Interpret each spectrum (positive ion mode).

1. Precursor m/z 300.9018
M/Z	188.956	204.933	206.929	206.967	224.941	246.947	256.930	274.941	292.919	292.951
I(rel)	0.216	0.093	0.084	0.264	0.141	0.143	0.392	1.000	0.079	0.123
Likely inorganic or metal-containing ion. Estimated probability 0.65. RT 0.2 min.

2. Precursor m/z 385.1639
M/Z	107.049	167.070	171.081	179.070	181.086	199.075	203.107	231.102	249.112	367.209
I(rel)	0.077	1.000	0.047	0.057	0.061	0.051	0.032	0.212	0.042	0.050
Likely formula C22H24O6 ([M+H]+, ion C22H25O6+). Estimated probability 0.76. RT 2.2 min.
Assigned peaks: m/z 107.049 C7H7O+; m/z 167.070 C9H11O3+; m/z 171.081 C12H11O+; m/z 179.070 C10H11O3+; m/z 181.086 C10H13O3+; m/z 199.075 C13H11O2+; m/z 231.102 C14H15O3+; m/z 249.112 C14H17O4+

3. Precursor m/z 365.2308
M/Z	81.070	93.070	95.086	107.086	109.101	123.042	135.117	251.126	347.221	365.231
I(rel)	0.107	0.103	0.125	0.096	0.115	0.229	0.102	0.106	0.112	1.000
Losses from the precursor: H2O to 347.221. Small ions: 135.117 C10H15+, 109.101 C8H13+, 107.086 C8H11+, 95.086 C7H11+, 93.070 C7H9+, 81.070 C6H9+. RT 4.3 min.

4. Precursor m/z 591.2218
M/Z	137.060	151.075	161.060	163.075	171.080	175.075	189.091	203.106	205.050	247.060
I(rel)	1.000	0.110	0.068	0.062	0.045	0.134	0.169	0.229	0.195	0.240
Tentative formulas, best first: C33H35O10+ (score 0.77, explains 88%). If right, neutral C33H34O10, [M+H]+. If C33H35O10+: assigned ions: 247.060 C13H11O5+, 205.050 C11H9O4+, 203.106 C13H15O2+, 189.091 C12H13O2+, 175.075 C11H11O2+, 171.080 C12H11O+, 163.075 C10H11O2+, 161.060 C10H9O2+, 151.075 C9H11O2+, 137.060 C8H9O2+. RT 4.7 min.

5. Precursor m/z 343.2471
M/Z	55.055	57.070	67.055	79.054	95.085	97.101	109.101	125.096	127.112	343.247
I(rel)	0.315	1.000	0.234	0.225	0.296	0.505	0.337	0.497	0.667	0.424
Best ion formula, uncertain: C19H35O5+. RT 4.8 min.
Assigned peaks: m/z 55.055 C4H7+; m/z 57.070 C4H9+; m/z 67.055 C5H7+; m/z 79.054 C6H7+; m/z 95.085 C7H11+; m/z 97.101 C7H13+; m/z 109.101 C8H13+; m/z 125.096 C8H13O+; m/z 127.112 C8H15O+; m/z 343.247 precursor

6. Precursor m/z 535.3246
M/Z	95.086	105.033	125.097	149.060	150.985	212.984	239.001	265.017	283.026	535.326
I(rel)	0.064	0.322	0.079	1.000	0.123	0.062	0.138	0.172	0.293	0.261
Small ions: 125.097 C8H13O+, 95.086 C7H11+. RT 4.8 min.

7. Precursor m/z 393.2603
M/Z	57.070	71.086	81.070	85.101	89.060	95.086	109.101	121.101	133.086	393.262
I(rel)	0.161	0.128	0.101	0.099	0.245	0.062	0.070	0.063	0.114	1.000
Likely formula C21H38O5 ([M+Na]+, ion C21H38NaO5+). Estimated probability 0.73. RT 5.3 min.
Assigned peaks: m/z 57.070 C4H9+; m/z 71.086 C5H11+; m/z 81.070 C6H9+; m/z 85.101 C6H13+; m/z 95.086 C7H11+; m/z 109.101 C8H13+; m/z 121.101 C9H13+; m/z 393.262 precursor

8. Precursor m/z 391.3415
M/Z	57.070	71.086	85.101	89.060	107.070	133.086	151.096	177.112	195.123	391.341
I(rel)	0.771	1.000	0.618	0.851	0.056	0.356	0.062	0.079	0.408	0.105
Tentatively 2-[2-[2-(2-tetradecoxyethoxy)ethoxy]ethoxy]ethanol, CCCCCCCCCCCCCCOCCOCCOCCOCCO or a related isomer (C22H46O5, [M+H]+). Class: Organooxygen compounds. Estimated probability 0.65. RT 6.0 min.
Assigned peaks: m/z 57.070 C4H9+; m/z 71.086 C5H11+; m/z 85.101 C6H13+; m/z 107.070 C4H11O3+; m/z 151.096 C6H15O4+; m/z 195.123 C8H19O5+; m/z 391.341 precursor
Ranked candidates for C22H46O5 [M+H]+: 2-[2-[2-(2-tetradecoxyethoxy)ethoxy]ethoxy]ethanol, CCCCCCCCCCCCCCOCCOCCOCCOCCO, p=65%; other, p=35%

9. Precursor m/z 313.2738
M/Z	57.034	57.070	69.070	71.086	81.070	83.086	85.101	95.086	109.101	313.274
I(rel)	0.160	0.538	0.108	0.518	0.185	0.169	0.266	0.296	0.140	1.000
Tentatively the lipid MG 16:0 (C19H38O4, [M+H-H2O]+). Estimated probability 0.64. RT 6.3 min.
Assigned peaks: m/z 57.034 C3H5O+; m/z 57.070 C4H9+; m/z 69.070 C5H9+; m/z 71.086 C5H11+; m/z 81.070 C6H9+; m/z 83.086 C6H11+; m/z 85.101 C6H13+; m/z 95.086 C7H11+; m/z 109.101 C8H13+; m/z 313.274 precursor

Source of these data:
Organism: Homo sapiens
Acquired on: Q Exactive
Study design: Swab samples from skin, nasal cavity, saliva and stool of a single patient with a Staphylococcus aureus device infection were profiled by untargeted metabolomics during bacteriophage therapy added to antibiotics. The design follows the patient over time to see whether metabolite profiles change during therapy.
Material: nasal cavity swab
Clinical group: Staphylococcus aureus device infection
Extract: ethanol-water (1:1)
Treatment: bacteriophage therapy with antibiotics
Method: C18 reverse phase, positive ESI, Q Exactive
Time: day 31
Project: Bacteriophage
Repository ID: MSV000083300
